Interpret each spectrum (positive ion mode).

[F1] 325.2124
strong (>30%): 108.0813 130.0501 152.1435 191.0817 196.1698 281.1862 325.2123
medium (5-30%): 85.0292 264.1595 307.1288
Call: Losses from the precursor: C5H7NO3 to 196.1698. Fragments with one fitting formula: 152.1435 C10H18N+, 130.0501 C5H8NO3+, 108.0813 C7H10N+. Energy setting: 27.5.

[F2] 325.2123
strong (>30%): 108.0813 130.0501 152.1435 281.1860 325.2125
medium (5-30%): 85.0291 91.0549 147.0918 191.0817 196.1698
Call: Losses from the precursor: C5H7NO3 to 196.1698. Fragments with one fitting formula: 152.1435 C10H18N+, 147.0918 C9H11N2+, 130.0501 C5H8NO3+, 108.0813 C7H10N+, 91.0549 C7H7+. Commonly read as 91.0549 (benzyl or tropylium), though other structures fit. Energy setting: 27.5.

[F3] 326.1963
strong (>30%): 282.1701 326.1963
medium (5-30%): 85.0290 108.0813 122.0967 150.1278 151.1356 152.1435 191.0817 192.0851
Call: Tentative formulas, best first: C17H28NO5+, score 0.72. Under C17H28NO5+: main product ions: 282.1701 C15H24NO4+, 152.1435 C10H18N+, 150.1278 C10H16N+, 122.0967 C8H12N+, 108.0813 C7H10N+, 85.0290 C4H5O2+. Energy setting: 27.5.

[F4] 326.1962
strong (>30%): 79.0549 [C6H7+] 81.0706 [C6H9+] 84.0451 [C4H6NO+] 97.0654 [C6H9O+] 98.9847 228.1232 [C11H18NO4+ (loss of C6H10O)]
medium (5-30%): 55.0551 [C4H7+] 95.0861 [C7H11+] 114.0554 [C5H8NO2+] 179.1432 [C12H19O+]
Call: Ion formula probably C17H28NO5+. Estimated probability 0.82. Energy setting: 27.5.

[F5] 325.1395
strong (>30%): 191.0817 [C10H11N2O2+ (piece *n1c(=O)c(=O)[nH]c2cc(C)c(C)cc21)] 307.1290 [C15H19N2O5+ (loss of H2O)]
medium (5-30%): 69.0343 [C4H5O+] 81.0342 [C5H5O+] 99.0446 [C5H7O2+] 145.0761 [C9H9N2+] 147.0918 [C9H11N2+] 173.0712 [C10H9N2O+] 175.0867 [C10H11N2O+] 325.1397 [C15H21N2O6+ (precursor)]
Call: [M+H]+ of C15H20N2O6, probably Quinoxalinedione + 2Methyl +, Cc1cc2[nH]c(=O)c(=O)n(CC(O)C(O)C(O)CO)c2cc1C. Estimated probability 0.83. Energy setting: 27.5.
Chance of each structure for C15H20N2O6 [M+H]+: Quinoxalinedione + 2Methyl +, Cc1cc2[nH]c(=O)c(=O)n(CC(O)C(O)C(O)CO)c2cc1C, p=0.83; something else, p=0.17

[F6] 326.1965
strong (>30%): 79.0550 [C6H7+] 95.0862 [C7H11+] 98.9848 107.0860 [C8H11+] 149.1327 [C11H17+] 179.1433 [C12H19O+]
medium (5-30%): 84.0451 [C4H6NO+] 148.0607 [C5H10NO4+] 151.1480 [C11H19+] 161.1326 [C12H17+]
Call: Ion formula probably C17H28NO5+. Estimated probability 0.57. Energy setting: 27.5.

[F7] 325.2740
strong (>30%): 67.0551 [C5H7+] 69.0707 [C5H9+] 81.0706 [C6H9+] 93.0706 [C7H9+] 95.0861 [C7H11+] 105.0704 [C8H9+] 107.0861 [C8H11+] 109.1016 [C8H13+] 139.0392 163.0393
Call: Ion formula C20H37O3+; adduct and structure open. Estimated probability 0.99. Energy setting: 27.5.

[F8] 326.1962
strong (>30%): 282.1701 [C15H24NO4+ (loss of C2H4O)] 326.1963 [C17H28NO5+ (precursor)]
medium (5-30%): 84.0451 [C4H6NO+] 85.0290 [C4H5O2+] 108.0812 [C7H10N+] 122.0967 [C8H12N+] 135.1169 [C10H15+] 150.1280 [C10H16N+] 151.1356 152.1435 [C10H18N+]
Call: Ion formula probably C17H28NO5+. This spectrum alone may not be enough to confirm it. Estimated probability 0.55. Energy setting: 27.5.

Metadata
Organism listed for the study: Saraca dives
MS platform: Q Exactive
Title: Reference metabolome of Saraca dives, several tissues, redundant spectra removed
